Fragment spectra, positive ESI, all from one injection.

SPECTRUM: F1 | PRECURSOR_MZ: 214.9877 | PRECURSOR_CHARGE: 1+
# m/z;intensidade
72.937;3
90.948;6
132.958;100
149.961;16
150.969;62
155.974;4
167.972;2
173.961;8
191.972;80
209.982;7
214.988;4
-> Reads as inorganic or metal-containing ion. RT 6.9 min.

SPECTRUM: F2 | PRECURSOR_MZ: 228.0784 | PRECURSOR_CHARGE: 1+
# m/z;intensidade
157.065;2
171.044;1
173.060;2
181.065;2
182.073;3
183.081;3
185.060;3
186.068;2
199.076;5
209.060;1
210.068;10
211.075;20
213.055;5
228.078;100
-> Likely calcium adduct ion: CaC8H16N2O3+. RT 6.7 min.

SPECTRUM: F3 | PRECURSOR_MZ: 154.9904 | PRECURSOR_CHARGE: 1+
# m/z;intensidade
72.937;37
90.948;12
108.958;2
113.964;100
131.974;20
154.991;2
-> Reads as inorganic or metal-containing ion. RT 6.1 min.

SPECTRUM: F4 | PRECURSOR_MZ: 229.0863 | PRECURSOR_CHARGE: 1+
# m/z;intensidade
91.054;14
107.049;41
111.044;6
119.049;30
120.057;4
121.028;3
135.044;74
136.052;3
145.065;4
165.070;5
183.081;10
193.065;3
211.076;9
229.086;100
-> Likely O=C1C=C(C=Cc2ccc(O)cc2)C=C(O)C1 (C14H12O3, [M+H]+). Class: Stilbenes. RT 6.7 min.
Ranked candidates for C14H12O3 [M+H]+: 75% O=C1C=C(C=Cc2ccc(O)cc2)C=C(O)C1; 25% not listed
Fragment ions: 229.086: precursor; 211.076: C14H11O2+ (H2O lost); 193.065: C14H9O+ (2 H2O lost); 183.081: C13H11O+ (CH2O2 lost); 165.070: C13H9+ (CH2O2 + H2O lost); 145.065: C10H9O+ (C4H4O2 lost); 135.044: C8H7O2+ from *C=CC1=CC(=O)CC(O)=C1; 119.049: C8H7O+ from *C=Cc1ccc(O)cc1; 111.044: C6H7O2+ from *C1=CC(=O)CC(O)=C1; 107.049: C7H7O+ (C7H6O2 lost); 91.054: C7H7+ benzyl/tropylium

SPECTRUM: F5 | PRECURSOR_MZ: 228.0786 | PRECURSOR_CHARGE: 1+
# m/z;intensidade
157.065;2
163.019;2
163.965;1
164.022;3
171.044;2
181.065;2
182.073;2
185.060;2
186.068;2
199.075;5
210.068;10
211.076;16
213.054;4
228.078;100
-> Likely calcium adduct ion: CaC8H16N2O3+. RT 7.2 min.

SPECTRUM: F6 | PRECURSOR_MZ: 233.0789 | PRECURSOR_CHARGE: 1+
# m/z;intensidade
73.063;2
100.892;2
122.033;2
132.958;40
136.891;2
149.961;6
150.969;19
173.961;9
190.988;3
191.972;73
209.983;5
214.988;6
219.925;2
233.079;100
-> Reads as inorganic or metal-containing ion. RT 6.0 min.

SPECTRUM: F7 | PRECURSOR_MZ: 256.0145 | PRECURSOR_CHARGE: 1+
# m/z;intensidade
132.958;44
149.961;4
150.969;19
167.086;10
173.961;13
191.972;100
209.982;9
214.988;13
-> Reads as inorganic or metal-containing ion. RT 6.5 min.

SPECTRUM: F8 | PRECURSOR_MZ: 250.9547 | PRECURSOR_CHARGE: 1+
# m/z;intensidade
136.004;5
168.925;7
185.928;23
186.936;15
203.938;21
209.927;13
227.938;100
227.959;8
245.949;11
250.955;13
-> Reads as inorganic or metal-containing ion. RT 5.9 min.

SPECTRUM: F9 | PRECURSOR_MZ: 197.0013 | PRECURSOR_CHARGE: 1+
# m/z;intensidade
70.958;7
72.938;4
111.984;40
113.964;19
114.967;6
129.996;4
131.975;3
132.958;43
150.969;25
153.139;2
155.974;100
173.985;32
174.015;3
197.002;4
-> Reads as inorganic or metal-containing ion. RT 6.9 min.

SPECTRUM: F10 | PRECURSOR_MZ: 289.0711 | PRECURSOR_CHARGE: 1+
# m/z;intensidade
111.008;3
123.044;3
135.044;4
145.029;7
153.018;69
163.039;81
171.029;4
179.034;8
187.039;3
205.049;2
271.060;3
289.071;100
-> [M+H]+ of C15H12O6; probably Eriodictyol, O=C1CC(c2ccc(O)c(O)c2)Oc2cc(O)cc(O)c21 or a near isomer. Class: Linear 1,3-diarylpropanoids. RT 6.9 min.
Ranked candidates for C15H12O6 [M+H]+: 47% Eriodictyol, O=C1CC(c2ccc(O)c(O)c2)Oc2cc(O)cc(O)c21; 22% 2',3,4,4',6'-pentahydroxychalcone, O=C(C=Cc1ccc(O)c(O)c1)c1c(O)cc(O)cc1O; 31% not listed
Fragment ions: 289.071: precursor; 271.060: C15H11O5+ (H2O lost); 187.039: C11H7O3+ (C4H6O3 lost); 179.034: C9H7O4+ (C6H6O2 lost); 171.029: C7H7O5+ (C8H6O lost); 163.039: C9H7O3+ (C6H6O3 lost); 153.018: C7H5O4+ (C8H8O2 lost); 145.029: C9H5O2+ (C6H8O4 lost); 135.044: C8H7O2+ (C7H6O4 lost)

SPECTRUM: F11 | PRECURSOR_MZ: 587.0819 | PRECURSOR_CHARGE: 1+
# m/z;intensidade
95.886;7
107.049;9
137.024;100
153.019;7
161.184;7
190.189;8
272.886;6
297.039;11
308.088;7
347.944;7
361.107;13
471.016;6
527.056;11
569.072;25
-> Losses from the precursor: H2O to 569.072. RT 7.4 min.

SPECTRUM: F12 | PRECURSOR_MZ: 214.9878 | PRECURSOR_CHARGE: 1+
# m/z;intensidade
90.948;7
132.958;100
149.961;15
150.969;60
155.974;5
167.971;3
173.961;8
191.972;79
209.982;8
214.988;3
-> Reads as inorganic or metal-containing ion. RT 7.3 min.

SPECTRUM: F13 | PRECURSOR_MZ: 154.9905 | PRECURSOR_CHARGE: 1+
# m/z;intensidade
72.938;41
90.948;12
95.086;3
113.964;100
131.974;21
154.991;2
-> Reads as inorganic or metal-containing ion. RT 7.0 min.

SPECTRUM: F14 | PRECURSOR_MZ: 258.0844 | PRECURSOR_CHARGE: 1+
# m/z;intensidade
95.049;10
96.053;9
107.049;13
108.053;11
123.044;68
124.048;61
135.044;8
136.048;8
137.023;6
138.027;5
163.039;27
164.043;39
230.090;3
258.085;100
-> Best ion formula, uncertain: C15H13O4+. What was isolated is the M+1 isotope of that ion. RT 6.9 min.

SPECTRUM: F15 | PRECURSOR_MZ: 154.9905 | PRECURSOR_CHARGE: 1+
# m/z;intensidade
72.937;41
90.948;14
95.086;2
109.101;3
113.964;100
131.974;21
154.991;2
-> Reads as inorganic or metal-containing ion. RT 6.6 min.

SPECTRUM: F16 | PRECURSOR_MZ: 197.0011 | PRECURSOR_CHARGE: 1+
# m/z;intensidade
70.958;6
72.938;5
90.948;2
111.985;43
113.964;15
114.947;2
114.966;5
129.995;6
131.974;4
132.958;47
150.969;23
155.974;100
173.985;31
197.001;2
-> Reads as inorganic or metal-containing ion. RT 6.1 min.

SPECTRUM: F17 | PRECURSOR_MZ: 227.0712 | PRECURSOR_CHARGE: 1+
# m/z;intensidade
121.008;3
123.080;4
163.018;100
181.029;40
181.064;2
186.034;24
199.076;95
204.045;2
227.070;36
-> Best ion formula, uncertain: C14H11O3+. RT 6.9 min.
Ranked candidates for C14H10O3 [M+H]+: 42% Dithranol, O=C1c2c(O)cccc2Cc2cccc(O)c21; 58% not listed
Fragment ions: 227.070: precursor; 199.076: C13H11O2+ (CO lost)

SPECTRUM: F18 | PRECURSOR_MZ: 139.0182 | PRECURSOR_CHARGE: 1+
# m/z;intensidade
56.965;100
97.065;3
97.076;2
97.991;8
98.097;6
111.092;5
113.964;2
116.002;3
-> Likely calcium adduct ion: CaC4H7N2O+. A better scan would help confirm this. RT 7.1 min.

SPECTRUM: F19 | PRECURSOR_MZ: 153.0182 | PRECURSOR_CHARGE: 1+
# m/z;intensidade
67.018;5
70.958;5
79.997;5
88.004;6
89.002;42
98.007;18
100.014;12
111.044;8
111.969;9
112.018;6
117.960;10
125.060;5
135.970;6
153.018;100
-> Losses from the precursor: CH2O2 + H2O to 89.002, C3H2O3 to 67.018. RT 6.9 min.

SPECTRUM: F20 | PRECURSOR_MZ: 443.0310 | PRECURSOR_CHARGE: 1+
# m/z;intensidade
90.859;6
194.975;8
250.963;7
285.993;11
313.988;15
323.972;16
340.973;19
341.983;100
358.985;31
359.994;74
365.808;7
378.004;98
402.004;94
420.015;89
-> Losses from the precursor: C5H7NO3 to 313.988. RT 6.9 min.

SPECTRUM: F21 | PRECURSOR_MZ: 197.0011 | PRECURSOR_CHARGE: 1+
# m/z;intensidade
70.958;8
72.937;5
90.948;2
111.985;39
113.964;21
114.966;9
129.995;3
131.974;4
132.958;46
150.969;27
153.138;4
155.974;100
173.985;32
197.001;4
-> Reads as inorganic or metal-containing ion. RT 7.4 min.

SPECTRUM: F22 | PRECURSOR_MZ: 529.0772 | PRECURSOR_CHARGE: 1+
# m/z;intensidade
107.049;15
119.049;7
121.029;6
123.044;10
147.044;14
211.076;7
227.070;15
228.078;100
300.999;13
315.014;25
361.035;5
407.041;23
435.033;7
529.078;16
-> Tentative formulas, best first: C28H17O11+ (81% of fragment height). If right, neutral C28H16O11, [M+H]+. Assuming C28H17O11+: peaks explained: 407.041 C21H11O9+, 147.044 C9H7O2+, 121.029 C7H5O2+, 119.049 C8H7O+. RT 6.1 min.

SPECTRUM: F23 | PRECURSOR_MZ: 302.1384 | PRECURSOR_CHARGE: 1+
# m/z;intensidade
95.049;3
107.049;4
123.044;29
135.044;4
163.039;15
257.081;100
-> Losses from the precursor: C2H7N to 257.081. Tentative formulas, best first: C17H20NO4+ (82% of fragment height). If right, neutral C17H19NO4, [M+H]+. Assuming C17H20NO4+: assigned ions: 257.081 C15H13O4+, 163.039 C9H7O3+, 123.044 C7H7O2+, 107.049 C7H7O+. RT 6.8 min.

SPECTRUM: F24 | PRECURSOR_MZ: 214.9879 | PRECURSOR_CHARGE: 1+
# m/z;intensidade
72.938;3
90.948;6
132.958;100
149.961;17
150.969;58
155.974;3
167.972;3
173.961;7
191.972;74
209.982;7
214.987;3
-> Reads as inorganic or metal-containing ion. RT 6.5 min.

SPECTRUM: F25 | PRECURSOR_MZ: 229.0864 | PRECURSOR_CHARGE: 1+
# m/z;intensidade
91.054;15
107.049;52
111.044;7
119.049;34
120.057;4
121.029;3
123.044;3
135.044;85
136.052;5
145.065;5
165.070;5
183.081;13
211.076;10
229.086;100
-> Likely O=C1C=C(C=Cc2ccc(O)cc2)C=C(O)C1 (C14H12O3, [M+H]+). RT 7.1 min.
Ranked candidates for C14H12O3 [M+H]+: 75% O=C1C=C(C=Cc2ccc(O)cc2)C=C(O)C1; 25% not listed
Fragment ions: 229.086: precursor; 211.076: C14H11O2+ (H2O lost); 183.081: C13H11O+ (CH2O2 lost); 165.070: C13H9+ (CH2O2 + H2O lost); 145.065: C10H9O+ (C4H4O2 lost); 135.044: C8H7O2+ from *C=CC1=CC(=O)CC(O)=C1; 119.049: C8H7O+ from *C=Cc1ccc(O)cc1; 111.044: C6H7O2+ from *C1=CC(=O)CC(O)=C1; 107.049: C7H7O+ (C7H6O2 lost); 91.054: C7H7+ benzyl/tropylium

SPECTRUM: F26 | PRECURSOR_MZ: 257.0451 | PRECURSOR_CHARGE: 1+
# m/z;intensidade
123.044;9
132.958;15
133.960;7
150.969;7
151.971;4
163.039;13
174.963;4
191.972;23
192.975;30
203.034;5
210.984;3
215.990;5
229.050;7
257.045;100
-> Reads as inorganic or metal-containing ion. RT 7.3 min.

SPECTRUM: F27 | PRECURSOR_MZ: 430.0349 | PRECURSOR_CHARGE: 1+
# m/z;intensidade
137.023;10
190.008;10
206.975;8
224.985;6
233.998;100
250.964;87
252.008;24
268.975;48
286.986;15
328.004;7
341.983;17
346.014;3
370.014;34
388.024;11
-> Losses from the precursor: C2H2O to 388.024, C2H4O2 to 370.014. RT 6.8 min.

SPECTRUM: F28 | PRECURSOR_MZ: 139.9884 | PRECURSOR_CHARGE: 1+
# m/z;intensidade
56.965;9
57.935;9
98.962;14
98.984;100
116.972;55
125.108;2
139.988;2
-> Reads as inorganic or metal-containing ion. RT 7.1 min.

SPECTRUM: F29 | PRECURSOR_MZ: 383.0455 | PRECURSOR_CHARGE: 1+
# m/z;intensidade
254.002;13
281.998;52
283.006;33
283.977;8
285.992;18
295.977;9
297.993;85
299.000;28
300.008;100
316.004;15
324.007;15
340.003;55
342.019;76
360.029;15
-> Losses from the precursor: C5H7NO3 to 254.002. Tentative formulas, best first: C17H11N4O5S+ (86% of fragment height). RT 7.2 min.

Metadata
Source: Gordonibacter urolithinfaciens
Acquired on: Q Exactive
Study design: Pilot biotransformation screen in which many human gut bacterial species were cultured anaerobically in PBS enriched with chemical compounds. Cultures were sampled after 72 h or 120 h and compared with culture media blanks to detect microbial transformation of the compounds.
Sample: setting: anaerobic; extract: methanol-water 1:1; material: bacterial culture; method: reverse phase C18, positive mode, Q Exactive; medium: PBS 1x enriched with chemical compounds; time: 120 h
Project: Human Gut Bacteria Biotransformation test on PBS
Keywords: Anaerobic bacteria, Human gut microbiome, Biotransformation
